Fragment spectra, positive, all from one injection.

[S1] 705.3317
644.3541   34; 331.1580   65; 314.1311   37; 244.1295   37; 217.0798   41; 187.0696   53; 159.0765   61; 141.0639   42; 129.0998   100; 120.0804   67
Fragments with one fitting formula: 120.0804 C8H10N+. Possible markers: 120.0804 (phenylalanine immonium). Eluted at 5.0 min.

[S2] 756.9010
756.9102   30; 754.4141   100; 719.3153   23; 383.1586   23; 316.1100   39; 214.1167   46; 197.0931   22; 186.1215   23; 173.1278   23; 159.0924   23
No confident match or formula. Eluted at 4.9 min.

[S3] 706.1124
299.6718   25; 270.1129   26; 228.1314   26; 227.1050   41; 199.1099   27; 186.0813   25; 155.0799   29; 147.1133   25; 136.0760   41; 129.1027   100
Fragments with one fitting formula: 136.0760 C8H10NO+, 129.1027 C6H13N2O+. Possible markers: 136.0760 (tyrosine immonium). Eluted at 4.7 min.

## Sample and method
Instrument: maXis
Study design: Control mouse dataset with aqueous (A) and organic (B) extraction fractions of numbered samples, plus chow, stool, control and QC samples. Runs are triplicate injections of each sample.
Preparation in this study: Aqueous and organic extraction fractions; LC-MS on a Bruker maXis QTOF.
Run type: pooled QC
Title: Mouse dataset
Tags: Mouse
MassIVE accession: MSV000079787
